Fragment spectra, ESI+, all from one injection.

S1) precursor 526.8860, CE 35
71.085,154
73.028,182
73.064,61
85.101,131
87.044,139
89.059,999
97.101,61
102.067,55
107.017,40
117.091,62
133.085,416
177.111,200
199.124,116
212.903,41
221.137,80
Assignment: Formula: undetermined. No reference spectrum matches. The spectrum may be mixed. Retention 1.8 min.

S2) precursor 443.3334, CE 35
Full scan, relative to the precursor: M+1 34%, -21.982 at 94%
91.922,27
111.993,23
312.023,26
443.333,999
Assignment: The ion is C23H48NaO6+. Another ion of the same compound would help confirm this. Retention 1.7 min.

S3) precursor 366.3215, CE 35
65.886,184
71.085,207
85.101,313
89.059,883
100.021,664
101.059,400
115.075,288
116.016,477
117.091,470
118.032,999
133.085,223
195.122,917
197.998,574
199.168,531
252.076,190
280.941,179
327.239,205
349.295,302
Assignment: Tentative composition C19H44NO5+. This scan alone may not settle the call. (p = 0.83) The spectrum may be mixed. Retention 1.8 min.
Peaks:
  199.168 = C12H23O2+
  195.122 = C8H19O5+
  117.091 = C6H13O2+
  115.075 = C6H11O2+
  101.059 = C5H9O2+
  85.101 = C6H13+
  71.085 = C5H11+

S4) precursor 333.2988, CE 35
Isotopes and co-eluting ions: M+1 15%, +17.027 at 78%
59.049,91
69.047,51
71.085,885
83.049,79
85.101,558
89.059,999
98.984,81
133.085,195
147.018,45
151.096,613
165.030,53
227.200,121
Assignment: Tentatively 2-[2-(2-tridecoxyethoxy)ethoxy]ethanol, CCCCCCCCCCCCCOCCOCCOCCO or a related isomer (C19H40O4, [M+H]+). Class: Organooxygen compounds. (p = 0.61). Retention 1.7 min.
Candidates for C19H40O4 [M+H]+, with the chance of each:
  0.61 2-[2-(2-tridecoxyethoxy)ethoxy]ethanol, CCCCCCCCCCCCCOCCOCCOCCO
  0.04 2-[2-[2-(11-methyldodecoxy)ethoxy]ethoxy]ethanol, CC(C)CCCCCCCCCCOCCOCCOCCO
  0.35 not listed
Peaks:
  151.096 = C6H15O4+
  85.101 = C6H13+
  83.049 = C5H7O+
  71.085 = C5H11+
  59.049 = C3H7O+

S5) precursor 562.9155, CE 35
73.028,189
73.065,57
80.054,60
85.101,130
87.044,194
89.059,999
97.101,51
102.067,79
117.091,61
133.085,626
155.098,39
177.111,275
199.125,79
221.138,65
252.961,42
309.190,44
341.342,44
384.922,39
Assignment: Likely multiply charged ion. Another ion of the same compound would help confirm this. (p = 0.90) The spectrum may be mixed. Retention 1.8 min.

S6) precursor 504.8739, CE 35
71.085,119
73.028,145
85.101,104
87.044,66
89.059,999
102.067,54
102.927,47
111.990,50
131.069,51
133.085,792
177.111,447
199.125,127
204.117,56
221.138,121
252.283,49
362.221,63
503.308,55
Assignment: Formula: undetermined. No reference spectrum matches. The spectrum may be mixed. Retention 1.8 min.

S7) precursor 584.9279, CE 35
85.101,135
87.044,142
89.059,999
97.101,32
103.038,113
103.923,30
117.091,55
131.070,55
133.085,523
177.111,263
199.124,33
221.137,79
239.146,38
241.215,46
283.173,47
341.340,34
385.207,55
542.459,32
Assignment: Formula: undetermined. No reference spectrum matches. The spectrum may be mixed. Retention 1.8 min.

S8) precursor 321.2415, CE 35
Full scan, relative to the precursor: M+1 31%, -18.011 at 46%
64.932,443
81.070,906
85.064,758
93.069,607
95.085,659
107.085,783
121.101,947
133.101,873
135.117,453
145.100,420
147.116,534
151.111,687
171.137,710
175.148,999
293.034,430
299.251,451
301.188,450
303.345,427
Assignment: Likely formula C20H32O3 ([M+H]+, ion C20H33O3+). (p = 0.73). Retention 1.8 min.
Peaks:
  175.148 = C13H19+
  171.137 = C10H19O2+
  151.111 = C10H15O+
  147.116 = C11H15+
  145.100 = C11H13+
  135.117 = C10H15+
  133.101 = C10H13+
  121.101 = C9H13+
  107.085 = C8H11+
  95.085 = C7H11+
  93.069 = C7H9+
  85.064 = C5H9O+
  81.070 = C6H9+

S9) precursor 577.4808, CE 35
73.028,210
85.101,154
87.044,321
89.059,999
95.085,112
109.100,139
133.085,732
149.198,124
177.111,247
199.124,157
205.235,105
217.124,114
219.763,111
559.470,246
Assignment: Tentative composition C36H65O5+. This scan alone may not settle the call. (p = 0.81) The spectrum may be mixed. Retention 1.7 min.
Peaks:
  559.470 = C36H63O4+ (H2O lost)
  109.100 = C8H13+
  95.085 = C7H11+
  87.044 = C4H7O2+
  85.101 = C6H13+
  73.028 = C3H5O2+

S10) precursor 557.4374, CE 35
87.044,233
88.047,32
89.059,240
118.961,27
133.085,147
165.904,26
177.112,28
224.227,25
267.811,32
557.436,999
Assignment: Formula: undetermined. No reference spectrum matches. The spectrum may be mixed. Retention 1.7 min.

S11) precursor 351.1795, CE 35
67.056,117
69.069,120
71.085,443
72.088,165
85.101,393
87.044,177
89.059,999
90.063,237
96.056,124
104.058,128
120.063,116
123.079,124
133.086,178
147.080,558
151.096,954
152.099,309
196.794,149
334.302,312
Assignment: Tentative composition C19H27O6+. This spectrum alone may not be enough to confirm it. (p = 0.57) The spectrum may be mixed. Retention 1.7 min.
Peaks:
  151.096 = C6H15O4+
  147.080 = C10H11O+
  133.086 = C6H13O3+
  123.079 = C8H11O+
  89.059 = C4H9O2+
  87.044 = C4H7O2+
  85.101 = C6H13+
  71.085 = C5H11+
  69.069 = C5H9+

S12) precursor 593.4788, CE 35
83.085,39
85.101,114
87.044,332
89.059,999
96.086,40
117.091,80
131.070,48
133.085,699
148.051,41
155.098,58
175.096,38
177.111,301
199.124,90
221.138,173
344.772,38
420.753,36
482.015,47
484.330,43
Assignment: Formula: undetermined. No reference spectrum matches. Retention 1.8 min.

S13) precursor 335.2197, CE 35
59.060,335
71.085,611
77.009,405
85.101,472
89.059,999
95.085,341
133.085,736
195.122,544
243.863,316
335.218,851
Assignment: The ion is C20H31O4+. This scan alone may not settle the call. (p = 0.95) The spectrum may be mixed. Retention 1.8 min.
Peaks:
  335.218 = precursor
  95.085 = C7H11+
  85.101 = C6H13+
  71.085 = C5H11+

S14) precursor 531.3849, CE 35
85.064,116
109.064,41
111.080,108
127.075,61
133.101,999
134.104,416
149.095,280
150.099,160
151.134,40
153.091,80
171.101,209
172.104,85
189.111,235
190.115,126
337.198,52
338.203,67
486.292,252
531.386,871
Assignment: Formula: undetermined. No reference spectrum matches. Retention 1.8 min.

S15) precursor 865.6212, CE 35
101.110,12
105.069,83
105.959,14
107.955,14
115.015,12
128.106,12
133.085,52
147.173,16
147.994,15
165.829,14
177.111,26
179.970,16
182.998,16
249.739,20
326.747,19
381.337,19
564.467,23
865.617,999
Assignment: Formula: undetermined. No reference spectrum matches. Retention 1.8 min.

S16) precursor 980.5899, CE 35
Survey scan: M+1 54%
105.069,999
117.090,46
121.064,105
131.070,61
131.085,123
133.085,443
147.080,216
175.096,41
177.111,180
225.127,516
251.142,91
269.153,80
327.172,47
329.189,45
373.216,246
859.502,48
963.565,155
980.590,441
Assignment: Tentative composition C47H91KNO17+. Another ion of the same compound would help confirm this. (p = 0.54). Retention 1.8 min.
Peaks:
  980.590 = precursor
  373.216 = C24H32KN+•
  329.189 = C24H25O+
  327.172 = C24H23O+
  269.153 = C18H21O2+
  251.142 = C18H19O+
  225.127 = C16H17O+
  177.111 = C8H17O4+
  175.096 = C8H15O4+
  147.080 = C10H11O+
  133.085 = C6H13O3+
  131.085 = C10H11+
  131.070 = C6H11O3+
  121.064 = C8H9O+
  117.090 = C6H13O2+
  105.069 = C8H9+

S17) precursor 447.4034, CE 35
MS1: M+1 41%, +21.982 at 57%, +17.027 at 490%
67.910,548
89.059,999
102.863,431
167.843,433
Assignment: Tentative composition C26H55O5+. This scan alone may not settle the call. Some main peaks are unassigned, so the spectrum may be mixed. Retention 1.7 min.

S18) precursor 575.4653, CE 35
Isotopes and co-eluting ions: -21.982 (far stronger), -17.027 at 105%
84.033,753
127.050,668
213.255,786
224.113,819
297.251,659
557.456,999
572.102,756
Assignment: Tentative composition C36H63O5+. This scan alone may not settle the call. Some main peaks are unassigned, so the spectrum may be mixed. Retention 1.8 min.

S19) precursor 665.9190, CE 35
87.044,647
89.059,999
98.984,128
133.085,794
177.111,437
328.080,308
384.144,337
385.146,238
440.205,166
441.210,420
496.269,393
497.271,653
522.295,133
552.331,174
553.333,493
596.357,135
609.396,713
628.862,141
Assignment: Formula: undetermined. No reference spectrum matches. The spectrum may be mixed. Retention 1.7 min.

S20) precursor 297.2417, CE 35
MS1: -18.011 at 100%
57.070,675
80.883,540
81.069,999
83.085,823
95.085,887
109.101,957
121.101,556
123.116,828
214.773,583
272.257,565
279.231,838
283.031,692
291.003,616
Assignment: Likely formula C18H32O3 ([M+H]+, ion C18H33O3+). (p = 0.78). Retention 1.7 min.
Peaks:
  123.116 = C9H15+
  121.101 = C9H13+
  109.101 = C8H13+
  95.085 = C7H11+
  83.085 = C6H11+
  81.069 = C6H9+
  57.070 = C4H9+

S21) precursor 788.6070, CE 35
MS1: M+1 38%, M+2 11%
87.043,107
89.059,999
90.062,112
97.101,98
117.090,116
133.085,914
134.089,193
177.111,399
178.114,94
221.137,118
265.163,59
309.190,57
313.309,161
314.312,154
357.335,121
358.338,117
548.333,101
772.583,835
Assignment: Tentatively CCCCCCCCCCCCCCCCOCCOCCOCCOCCOCCOCCOCCOCCOCCOCCOCCOCCO or a related isomer (C40H82O13, [M+NH4]+). Class: Organooxygen compounds. (p = 0.51). Retention 1.8 min.
Candidates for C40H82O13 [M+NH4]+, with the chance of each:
  0.33 CCCCCCCCCCCCCCCCOCCOCCOCCOCCOCCOCCOCCOCCOCCOCCOCCOCCO
  0.05 CCCCCCCCC(CCCCCC)COCCOCCOCCOCCOCCOCCOCCOCCOCCOCCOCCOCCO
  0.04 CCCCCCCCCCCCC(CC)COCCOCCOCCOCCOCCOCCOCCOCCOCCOCCOCCOCCO
  0.58 not listed
Peaks:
  357.335 = C22H45O3+
  313.309 = C20H41O2+
  309.190 = C14H29O7+
  265.163 = C12H25O6+
  221.137 = C10H21O5+
  177.111 = C8H17O4+
  133.085 = C6H13O3+
  117.090 = C6H13O2+
  97.101 = C7H13+
  89.059 = C4H9O2+
  87.043 = C4H7O2+

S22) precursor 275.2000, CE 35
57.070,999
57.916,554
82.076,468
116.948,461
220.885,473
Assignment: The ion is C18H27O2+. This scan alone may not settle the call. Some main peaks are unassigned, so the spectrum may be mixed. Retention 1.8 min.

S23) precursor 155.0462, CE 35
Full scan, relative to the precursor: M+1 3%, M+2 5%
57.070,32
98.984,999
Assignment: Likely formula C4H11O4P ([M+H]+, ion C4H12O4P+). (p = 0.87). Retention 1.7 min.
Peaks:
  98.984 = H4O4P+ (C4H8 lost)

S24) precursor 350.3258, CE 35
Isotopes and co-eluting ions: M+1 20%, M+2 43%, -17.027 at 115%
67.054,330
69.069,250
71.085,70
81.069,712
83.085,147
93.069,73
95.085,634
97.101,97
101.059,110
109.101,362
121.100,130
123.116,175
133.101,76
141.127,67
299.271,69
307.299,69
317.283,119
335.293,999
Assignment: The ion is C19H44NO4+. Class: Organooxygen compounds. Another ion of the same compound would help confirm this. (p = 0.97). Retention 1.7 min.
Peaks:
  141.127 = C9H17O+
  133.101 = C10H13+
  123.116 = C9H15+
  121.100 = C9H13+
  109.101 = C8H13+
  101.059 = C5H9O2+
  97.101 = C7H13+
  95.085 = C7H11+
  93.069 = C7H9+
  83.085 = C6H11+
  81.069 = C6H9+
  71.085 = C5H11+
  69.069 = C5H9+
  67.054 = C5H7+

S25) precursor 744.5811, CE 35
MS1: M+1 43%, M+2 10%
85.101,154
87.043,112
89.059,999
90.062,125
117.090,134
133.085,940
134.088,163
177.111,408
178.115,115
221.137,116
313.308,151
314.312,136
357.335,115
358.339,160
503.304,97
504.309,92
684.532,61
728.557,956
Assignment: Tentatively CCCCCCCCCCCCCCCCOCCOCCOCCOCCOCCOCCOCCOCCOCCOCCOCCO or a related isomer (C38H78O12, [M+NH4]+). Class: Organooxygen compounds. (p = 0.52). Retention 1.8 min.
Candidates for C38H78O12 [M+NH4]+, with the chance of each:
  0.30 CCCCCCCCCCCCCCCCOCCOCCOCCOCCOCCOCCOCCOCCOCCOCCOCCO
  0.70 not listed
Peaks:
  503.304 = C22H47O12+
  357.335 = C22H45O3+
  313.308 = C20H41O2+
  221.137 = C10H21O5+
  177.111 = C8H17O4+
  133.085 = C6H13O3+
  117.090 = C6H13O2+
  89.059 = C4H9O2+
  87.043 = C4H7O2+
  85.101 = C6H13+

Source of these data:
Organism or sample type: Homo sapiens
Acquired on: Obitrap ID-X Tribrid
Clinical group: deceased body donor
Decomposition stage: Skeletonised
Time: 219 days post-mortem
Method: HILIC, positive ESI, metabolomics
Material: tibial bone
Project: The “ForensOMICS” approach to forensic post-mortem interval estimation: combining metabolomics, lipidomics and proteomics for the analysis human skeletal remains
